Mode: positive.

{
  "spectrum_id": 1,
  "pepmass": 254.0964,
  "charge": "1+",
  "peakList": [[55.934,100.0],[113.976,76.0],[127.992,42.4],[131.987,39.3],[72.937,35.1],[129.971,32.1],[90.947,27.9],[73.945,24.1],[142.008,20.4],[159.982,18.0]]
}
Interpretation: Formula: undetermined. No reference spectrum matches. It comes off at 554 s.

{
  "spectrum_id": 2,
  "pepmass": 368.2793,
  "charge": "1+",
  "peakList": [[144.066,100.0,"C6H10NO3+"],[126.055,63.3,"C6H8NO2+"],[96.044,59.5,"C5H6NO+"],[89.060,16.6],[320.260,7.1],[95.086,6.8,"C7H11+"],[81.033,6.2,"C5H5O+"],[71.085,5.7,"C5H11+"],[133.086,5.5],[109.028,5.4,"C6H5O2+"]]
}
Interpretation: C21H38NO4+; most likely C21H41NO6 as [M+H-2H2O]+. No structure assigned. It comes off at 559 s.

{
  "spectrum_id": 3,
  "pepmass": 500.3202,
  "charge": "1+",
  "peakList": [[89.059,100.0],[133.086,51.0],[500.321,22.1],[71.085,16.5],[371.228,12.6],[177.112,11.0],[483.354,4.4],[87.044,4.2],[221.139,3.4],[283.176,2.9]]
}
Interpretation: Low-mass fragments fit 133.086 C6H13O3+, 89.059 C4H9O2+, 71.085 C5H11+. Often a marker: 133.086 (polyethylene glycol unit), 89.059 (polyethylene glycol unit); isomers are possible. Candidate ion formulas, none certain: C24H47NNaO8+ (89% of fragment height). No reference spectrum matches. It comes off at 560 s.

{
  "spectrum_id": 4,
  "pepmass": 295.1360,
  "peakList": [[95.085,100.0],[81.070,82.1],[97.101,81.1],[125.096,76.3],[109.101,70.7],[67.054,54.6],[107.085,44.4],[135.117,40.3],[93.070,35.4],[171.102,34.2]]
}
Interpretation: Candidate ion formulas, none certain: C16H23O3S+ (94% of fragment height). If C16H23O3S+: assigned ions: 171.102 C9H15O3+, 135.117 C10H15+, 125.096 C8H13O+, 109.101 C8H13+, 107.085 C8H11+, 97.101 C7H13+, 95.085 C7H11+, 93.070 C7H9+, 81.070 C6H9+, 67.054 C5H7+. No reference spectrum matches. It comes off at 561 s.

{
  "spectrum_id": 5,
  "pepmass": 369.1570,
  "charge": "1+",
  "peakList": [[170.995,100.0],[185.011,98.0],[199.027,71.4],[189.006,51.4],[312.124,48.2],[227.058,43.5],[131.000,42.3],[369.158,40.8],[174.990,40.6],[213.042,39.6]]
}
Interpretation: Reads as metal adduct ion. It comes off at 568 s.

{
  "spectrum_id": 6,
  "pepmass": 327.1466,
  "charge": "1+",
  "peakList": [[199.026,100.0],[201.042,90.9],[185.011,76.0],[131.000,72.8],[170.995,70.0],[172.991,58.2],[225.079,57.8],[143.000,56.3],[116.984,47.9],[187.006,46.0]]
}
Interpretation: Candidate ion formulas, none certain: C15H24N2O4P+ (86% of fragment height). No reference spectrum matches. It comes off at 570 s.

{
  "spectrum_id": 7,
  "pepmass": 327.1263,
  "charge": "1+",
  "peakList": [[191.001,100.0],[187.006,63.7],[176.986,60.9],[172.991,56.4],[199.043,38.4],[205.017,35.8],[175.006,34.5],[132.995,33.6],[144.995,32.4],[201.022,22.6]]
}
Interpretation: Candidate ion formulas, none certain: C16H23O5S+ (87% of fragment height). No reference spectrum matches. It comes off at 571 s.

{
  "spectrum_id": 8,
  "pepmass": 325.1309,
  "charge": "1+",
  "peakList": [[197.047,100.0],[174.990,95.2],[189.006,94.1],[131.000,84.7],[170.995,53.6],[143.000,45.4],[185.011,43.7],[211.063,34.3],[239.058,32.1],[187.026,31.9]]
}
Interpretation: Candidate ion formulas, none certain: C15H22N2O4P+ (100% of fragment height); C13H25O7S+ (85% of fragment height). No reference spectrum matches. It comes off at 577 s.

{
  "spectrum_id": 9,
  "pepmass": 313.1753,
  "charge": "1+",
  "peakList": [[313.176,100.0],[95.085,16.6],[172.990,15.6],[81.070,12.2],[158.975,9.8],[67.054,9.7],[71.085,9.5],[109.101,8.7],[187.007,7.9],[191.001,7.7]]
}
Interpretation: Low-mass fragments fit 109.101 C8H13+, 95.085 C7H11+, 81.070 C6H9+, 71.085 C5H11+, 67.054 C5H7+. Formula: undetermined. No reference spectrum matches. It comes off at 577 s.

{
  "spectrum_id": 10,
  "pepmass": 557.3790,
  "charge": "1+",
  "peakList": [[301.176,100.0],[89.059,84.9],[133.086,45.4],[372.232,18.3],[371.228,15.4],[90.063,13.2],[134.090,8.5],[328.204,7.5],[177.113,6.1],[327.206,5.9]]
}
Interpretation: Low-mass fragments fit 133.086 C6H13O3+, 89.059 C4H9O2+. Often a marker: 133.086 (polyethylene glycol unit), 89.059 (polyethylene glycol unit); isomers are possible. Formula: undetermined. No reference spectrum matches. It comes off at 580 s.

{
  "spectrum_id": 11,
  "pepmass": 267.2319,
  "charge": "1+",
  "peakList": [[95.085,100.0,"C7H11+"],[55.054,100.0,"C4H7+"],[69.070,92.5,"C5H9+"],[81.070,88.3,"C6H9+"],[83.085,50.0,"C6H11+"],[67.054,48.8,"C5H7+"],[109.101,45.3,"C8H13+"],[93.070,35.2,"C7H9+"],[57.070,34.0,"C4H9+"],[97.101,33.7,"C7H13+"]]
}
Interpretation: Tentatively the lipid FA 16:1;O methyl ester (C17H32O3, [M+H-H2O]+). It comes off at 585 s.

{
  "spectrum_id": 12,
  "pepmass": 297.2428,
  "peakList": [[95.085,100.0,"C7H11+"],[81.070,99.4,"C6H9+"],[67.054,61.9,"C5H7+"],[109.101,56.0,"C8H13+"],[69.070,25.0,"C5H9+"],[121.101,23.6,"C9H13+"],[93.070,21.6,"C7H9+"],[123.117,19.9,"C9H15+"],[79.054,19.4,"C6H7+"],[135.117,15.6,"C10H15+"]]
}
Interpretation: Tentatively the lipid FA 18:1;O2 (C18H34O4, [M+H-H2O]+). It comes off at 588 s.

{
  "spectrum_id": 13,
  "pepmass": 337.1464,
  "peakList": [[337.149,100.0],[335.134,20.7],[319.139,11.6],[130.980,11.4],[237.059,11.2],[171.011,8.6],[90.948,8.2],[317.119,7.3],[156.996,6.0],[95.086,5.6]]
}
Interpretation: Low-mass fragments fit 95.086 C7H11+. Formula: undetermined. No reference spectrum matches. It comes off at 590 s.

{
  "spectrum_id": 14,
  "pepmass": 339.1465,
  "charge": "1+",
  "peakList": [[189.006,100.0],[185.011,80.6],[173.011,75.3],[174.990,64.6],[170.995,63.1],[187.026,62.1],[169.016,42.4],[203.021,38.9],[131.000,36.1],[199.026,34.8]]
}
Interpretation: Reads as nickel adduct ion (NiC17H29O3+). It comes off at 590 s.

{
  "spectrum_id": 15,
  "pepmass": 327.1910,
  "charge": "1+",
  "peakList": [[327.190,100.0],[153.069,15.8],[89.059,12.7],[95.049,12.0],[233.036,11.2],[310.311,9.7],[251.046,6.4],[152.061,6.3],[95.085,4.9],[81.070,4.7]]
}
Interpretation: Low-mass fragments fit 95.085 C7H11+, 95.049 C6H7O+, 89.059 C4H9O2+, 81.070 C6H9+. Often a marker: 89.059 (polyethylene glycol unit); isomers are possible. Candidate ion formulas, none certain: C16H27N2O5+ (53% of fragment height). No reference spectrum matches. It comes off at 591 s.

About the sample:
Species: Amycolatopsis japonicum
Mass spectrometer: Orbitrap ID-X
Preparation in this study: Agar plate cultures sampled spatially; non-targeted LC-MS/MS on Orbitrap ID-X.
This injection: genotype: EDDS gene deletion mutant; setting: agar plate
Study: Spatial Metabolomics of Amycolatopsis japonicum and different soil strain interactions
